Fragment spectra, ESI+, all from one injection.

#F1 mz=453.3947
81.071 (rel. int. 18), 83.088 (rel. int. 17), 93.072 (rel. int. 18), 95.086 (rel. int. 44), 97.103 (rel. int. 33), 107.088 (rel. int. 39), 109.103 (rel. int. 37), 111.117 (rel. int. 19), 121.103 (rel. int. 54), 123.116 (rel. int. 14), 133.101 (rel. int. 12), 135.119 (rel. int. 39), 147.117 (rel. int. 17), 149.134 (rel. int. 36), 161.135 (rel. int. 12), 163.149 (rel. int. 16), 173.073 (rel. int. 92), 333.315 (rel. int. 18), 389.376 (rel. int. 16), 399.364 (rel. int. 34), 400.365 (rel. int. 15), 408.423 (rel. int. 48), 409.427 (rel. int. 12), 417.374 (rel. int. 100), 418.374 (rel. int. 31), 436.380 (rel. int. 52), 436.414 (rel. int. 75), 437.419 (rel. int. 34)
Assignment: Ion formula probably C28H53O4+. Much of the strong signal is not assigned to this ion. It comes off at 596 s.

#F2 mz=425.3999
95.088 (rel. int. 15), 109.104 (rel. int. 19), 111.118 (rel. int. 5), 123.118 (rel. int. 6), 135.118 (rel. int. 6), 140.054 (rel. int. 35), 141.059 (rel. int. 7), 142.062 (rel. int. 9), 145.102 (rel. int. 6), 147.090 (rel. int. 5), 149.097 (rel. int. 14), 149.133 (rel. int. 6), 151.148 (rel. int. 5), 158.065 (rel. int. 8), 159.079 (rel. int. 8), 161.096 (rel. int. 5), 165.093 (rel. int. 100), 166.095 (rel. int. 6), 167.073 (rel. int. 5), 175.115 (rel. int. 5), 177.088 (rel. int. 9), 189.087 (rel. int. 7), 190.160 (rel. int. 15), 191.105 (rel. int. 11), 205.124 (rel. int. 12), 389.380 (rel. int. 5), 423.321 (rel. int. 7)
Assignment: Low-mass fragments fit 151.148 C11H19+, 149.133 C11H17+, 145.102 C11H13+, 142.062 C5H8N3O2+, 135.118 C10H15+, 123.118 C9H15+. Formula: undetermined. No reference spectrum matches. It comes off at 618 s.

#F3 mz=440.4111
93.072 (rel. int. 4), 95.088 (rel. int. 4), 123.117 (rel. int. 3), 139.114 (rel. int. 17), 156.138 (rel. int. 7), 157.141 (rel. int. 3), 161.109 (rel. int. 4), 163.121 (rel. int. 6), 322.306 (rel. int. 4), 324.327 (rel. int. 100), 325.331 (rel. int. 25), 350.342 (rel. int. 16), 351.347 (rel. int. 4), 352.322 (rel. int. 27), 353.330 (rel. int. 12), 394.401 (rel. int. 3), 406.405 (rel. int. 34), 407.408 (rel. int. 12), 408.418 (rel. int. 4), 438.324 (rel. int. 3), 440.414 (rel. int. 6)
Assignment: Likely formula C27H53NO3 ([M+H]+, ion C27H54NO3+). Estimated probability 0.81. It comes off at 600 s.
Peak formulas, by exact mass: 139.114 C9H15O+ | 156.138 C9H18NO+ | 324.327 C21H42NO+ | 350.342 C23H44NO+ (loss of C4H10O2) | 352.322 C22H42NO2+ (loss of C5H12O) | 440.414 C27H54NO3+ (precursor)

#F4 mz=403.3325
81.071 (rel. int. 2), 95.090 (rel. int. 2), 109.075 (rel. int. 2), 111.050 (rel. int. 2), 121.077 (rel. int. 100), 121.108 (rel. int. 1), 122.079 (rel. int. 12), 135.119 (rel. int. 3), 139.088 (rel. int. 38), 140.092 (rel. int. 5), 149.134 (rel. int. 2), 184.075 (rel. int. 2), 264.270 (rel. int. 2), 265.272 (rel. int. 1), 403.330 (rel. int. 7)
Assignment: Likely formula C25H42N2O2 ([M+H]+, ion C25H43N2O2+). Estimated probability 0.77. It comes off at 593 s.
Peak formulas, by exact mass: 121.077 C7H9N2+ | 139.088 C7H11N2O+ | 403.330 C25H43N2O2+ (precursor)

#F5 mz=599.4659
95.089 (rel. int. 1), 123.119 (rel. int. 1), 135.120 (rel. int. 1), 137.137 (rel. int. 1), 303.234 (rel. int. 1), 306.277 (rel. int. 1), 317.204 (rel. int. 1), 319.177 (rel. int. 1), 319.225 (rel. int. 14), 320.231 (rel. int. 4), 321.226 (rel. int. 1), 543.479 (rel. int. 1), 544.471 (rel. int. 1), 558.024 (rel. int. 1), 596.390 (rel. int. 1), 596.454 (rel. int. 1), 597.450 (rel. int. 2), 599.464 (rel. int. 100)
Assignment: Likely formula C36H64O5 ([M+Na]+, ion C36H64NaO5+). Another ion of the same compound would help confirm this. Estimated probability 0.82. It comes off at 617 s.
Peak formulas, by exact mass: 319.225 C18H32NaO3+ | 599.464 C36H64NaO5+ (precursor)

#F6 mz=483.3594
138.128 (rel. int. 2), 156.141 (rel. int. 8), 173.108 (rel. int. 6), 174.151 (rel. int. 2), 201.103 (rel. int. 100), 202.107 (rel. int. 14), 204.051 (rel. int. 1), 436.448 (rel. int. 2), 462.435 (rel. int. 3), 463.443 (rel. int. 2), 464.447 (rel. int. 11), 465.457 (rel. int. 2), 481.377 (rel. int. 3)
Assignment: Ion formula probably C30H47N2O3+. Estimated probability 0.70. It comes off at 610 s.
Peak formulas, by exact mass: 173.108 C11H13N2+ | 201.103 C12H13N2O+

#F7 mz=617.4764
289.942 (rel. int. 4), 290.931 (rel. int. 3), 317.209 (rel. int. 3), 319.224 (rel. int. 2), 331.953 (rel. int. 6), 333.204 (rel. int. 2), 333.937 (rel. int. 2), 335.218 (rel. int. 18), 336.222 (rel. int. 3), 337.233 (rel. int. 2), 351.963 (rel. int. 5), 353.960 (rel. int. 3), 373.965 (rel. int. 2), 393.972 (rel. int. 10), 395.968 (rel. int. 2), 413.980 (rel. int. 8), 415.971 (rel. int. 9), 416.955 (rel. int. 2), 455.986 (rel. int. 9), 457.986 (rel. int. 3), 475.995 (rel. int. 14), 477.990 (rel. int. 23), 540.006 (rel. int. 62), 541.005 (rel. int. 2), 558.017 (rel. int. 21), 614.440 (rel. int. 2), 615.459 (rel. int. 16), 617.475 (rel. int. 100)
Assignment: Ion formula probably C36H66NaO6+. A better scan would help confirm this. It comes off at 591 s.

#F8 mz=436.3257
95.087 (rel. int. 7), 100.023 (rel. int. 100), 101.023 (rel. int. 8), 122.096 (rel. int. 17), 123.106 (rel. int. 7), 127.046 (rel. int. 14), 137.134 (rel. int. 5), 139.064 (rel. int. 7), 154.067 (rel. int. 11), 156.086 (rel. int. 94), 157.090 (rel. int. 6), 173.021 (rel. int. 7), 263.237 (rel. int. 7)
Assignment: Low-mass fragments fit 137.134 C10H17+, 95.087 C7H11+. Formula: undetermined. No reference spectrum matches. It comes off at 630 s.

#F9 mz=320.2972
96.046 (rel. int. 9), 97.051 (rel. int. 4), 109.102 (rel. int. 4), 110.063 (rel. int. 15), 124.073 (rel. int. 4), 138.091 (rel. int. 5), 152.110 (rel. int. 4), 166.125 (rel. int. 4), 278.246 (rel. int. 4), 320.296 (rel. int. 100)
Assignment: Likely formula C21H37NO ([M+H]+, ion C21H38NO+). It comes off at 607 s.

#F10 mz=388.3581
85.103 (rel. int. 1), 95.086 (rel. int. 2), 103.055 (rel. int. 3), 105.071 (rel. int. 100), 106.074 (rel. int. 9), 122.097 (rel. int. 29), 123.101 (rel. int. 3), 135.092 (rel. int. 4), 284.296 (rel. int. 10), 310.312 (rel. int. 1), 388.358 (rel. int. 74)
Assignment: Tentatively N-(2-phenylethyl)octadecanamide, CCCCCCCCCCCCCCCCCC(=O)NCCc1ccccc1 or a related isomer (C26H45NO, [M+H]+). The candidate was generated in silico. Estimated probability 0.68. It comes off at 597 s.
Possible structures for C26H45NO [M+H]+ (probability): N-(2-phenylethyl)octadecanamide, CCCCCCCCCCCCCCCCCC(=O)NCCc1ccccc1 (in silico), p=0.68 | not listed, p=0.32
Peak formulas, by exact mass: 105.071 C8H9+ | 122.097 C8H12N+ | 284.296 C18H38NO+ | 388.358 C26H46NO+ (precursor)

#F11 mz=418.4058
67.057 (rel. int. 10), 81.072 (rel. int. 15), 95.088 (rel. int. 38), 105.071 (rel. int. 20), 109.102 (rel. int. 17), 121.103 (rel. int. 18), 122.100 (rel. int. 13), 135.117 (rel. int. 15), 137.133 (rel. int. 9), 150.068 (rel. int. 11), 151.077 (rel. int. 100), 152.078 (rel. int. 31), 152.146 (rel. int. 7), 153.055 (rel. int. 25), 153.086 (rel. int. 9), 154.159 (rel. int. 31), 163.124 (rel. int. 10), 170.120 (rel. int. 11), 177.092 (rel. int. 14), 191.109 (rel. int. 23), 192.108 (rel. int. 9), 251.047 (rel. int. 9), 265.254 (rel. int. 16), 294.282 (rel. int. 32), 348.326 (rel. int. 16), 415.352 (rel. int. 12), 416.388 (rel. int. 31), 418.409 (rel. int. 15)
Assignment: Low-mass fragments fit 170.120 C9H16NO2+, 163.124 C10H15N2+, 151.077 C9H11O2+, 137.133 C10H17+, 135.117 C10H15+, 109.102 C8H13+, 105.071 C8H9+. Formula: undetermined. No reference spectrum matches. It comes off at 628 s.

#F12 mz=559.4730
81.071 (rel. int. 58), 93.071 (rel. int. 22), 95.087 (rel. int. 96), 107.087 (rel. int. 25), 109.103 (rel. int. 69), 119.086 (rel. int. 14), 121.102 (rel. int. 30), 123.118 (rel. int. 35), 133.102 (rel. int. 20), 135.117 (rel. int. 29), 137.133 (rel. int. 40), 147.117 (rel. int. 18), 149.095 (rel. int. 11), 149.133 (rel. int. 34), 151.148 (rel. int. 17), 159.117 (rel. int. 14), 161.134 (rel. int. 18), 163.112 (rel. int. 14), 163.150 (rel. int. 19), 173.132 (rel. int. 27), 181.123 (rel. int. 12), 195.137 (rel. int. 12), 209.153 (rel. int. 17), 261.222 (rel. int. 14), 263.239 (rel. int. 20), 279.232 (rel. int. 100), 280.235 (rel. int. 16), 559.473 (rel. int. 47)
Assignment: Ion formula probably C36H63O4+. Estimated probability 0.82. It comes off at 616 s.
Peak formulas, by exact mass: 81.071 C6H9+ | 93.071 C7H9+ | 95.087 C7H11+ | 107.087 C8H11+ | 109.103 C8H13+ | 119.086 C9H11+ | 121.102 C9H13+ | 123.118 C9H15+ | 133.102 C10H13+ | 135.117 C10H15+ | 137.133 C10H17+ | 147.117 C11H15+ | 149.133 C11H17+ | 159.117 C12H15+ | 161.134 C12H17+ | 163.112 C11H15O+ | 163.150 C12H19+ | 181.123 C11H17O2+ | 261.222 C18H29O+ | 263.239 C18H31O+ | 279.232 C18H31O2+ | 559.473 C36H63O4+ (precursor)

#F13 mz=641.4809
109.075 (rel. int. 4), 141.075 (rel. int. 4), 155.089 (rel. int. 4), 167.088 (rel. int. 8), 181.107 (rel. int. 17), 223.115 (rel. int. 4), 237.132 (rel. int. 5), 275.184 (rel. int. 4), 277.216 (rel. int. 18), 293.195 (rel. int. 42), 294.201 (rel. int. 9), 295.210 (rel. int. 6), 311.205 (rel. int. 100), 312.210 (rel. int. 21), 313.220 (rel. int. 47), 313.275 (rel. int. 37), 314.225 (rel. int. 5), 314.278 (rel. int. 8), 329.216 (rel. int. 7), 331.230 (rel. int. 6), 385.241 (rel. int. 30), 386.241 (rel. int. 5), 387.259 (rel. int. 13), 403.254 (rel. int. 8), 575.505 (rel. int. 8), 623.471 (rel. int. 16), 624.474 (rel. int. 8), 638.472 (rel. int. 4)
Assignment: Ion formula probably C37H69O6S+. Estimated probability 0.58. It comes off at 628 s.
Possible structures for C37H68O6S [M+H]+ (probability): CCCCCCCCCCCCCCCC(=O)OC(CO)COC(=O)CCCCCCCC1SC1CC1OC1CCCCC (in silico), p=0.07 | CCCCCCCCCCCCCCCC(=O)OCC(CO)OC(=O)CCCCCCCC1SC1CC1OC1CCCCC (in silico), p=0.03 | not listed, p=0.90
Peak formulas, by exact mass: 141.075 C8H13S+ | 181.107 C11H17S+ | 237.132 C14H21OS+ | 293.195 C18H29OS+ | 295.210 C18H31OS+ | 313.275 C19H37O3+ | 329.216 C18H33O3S+ | 331.230 C21H31O3+ | 385.241 C21H37O4S+ | 387.259 C21H39O4S+ | 403.254 C21H39O5S+ | 575.505 C37H67O4+ (loss of H2O2S) | 623.471 C37H67O5S+ (loss of H2O)

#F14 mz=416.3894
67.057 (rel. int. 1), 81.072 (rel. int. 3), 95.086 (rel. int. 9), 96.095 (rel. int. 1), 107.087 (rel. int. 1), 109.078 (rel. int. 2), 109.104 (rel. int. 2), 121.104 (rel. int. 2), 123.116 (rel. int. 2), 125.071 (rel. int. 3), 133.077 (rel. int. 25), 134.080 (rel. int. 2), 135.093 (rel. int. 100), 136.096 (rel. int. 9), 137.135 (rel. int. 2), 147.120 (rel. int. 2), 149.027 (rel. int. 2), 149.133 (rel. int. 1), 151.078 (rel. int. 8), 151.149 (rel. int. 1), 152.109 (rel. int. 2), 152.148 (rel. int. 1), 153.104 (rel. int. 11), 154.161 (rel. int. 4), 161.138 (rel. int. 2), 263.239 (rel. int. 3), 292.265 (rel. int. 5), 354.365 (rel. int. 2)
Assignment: Ion formula probably C28H50NO+. This spectrum alone may not be enough to confirm it. Much of the strong signal is not assigned to this ion. It comes off at 605 s.

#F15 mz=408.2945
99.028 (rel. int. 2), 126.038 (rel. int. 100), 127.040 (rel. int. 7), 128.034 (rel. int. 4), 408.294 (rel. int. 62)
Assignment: Likely formula C24H41NO2S ([M+H]+, ion C24H42NO2S+). Estimated probability 0.82. It comes off at 602 s.
Peak formulas, by exact mass: 126.038 C6H8NS+ | 408.294 C24H42NO2S+ (precursor)

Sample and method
Source given for the study: food metagenome
Instrument: maXis
Method: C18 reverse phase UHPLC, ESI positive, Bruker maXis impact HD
Setting: liquid
Extract: ethanol-water (9:1)
Food category: food_source_plant
Material: Sesame_oil
Study: GFOP - Food - Beverage - Data set 1
Tags: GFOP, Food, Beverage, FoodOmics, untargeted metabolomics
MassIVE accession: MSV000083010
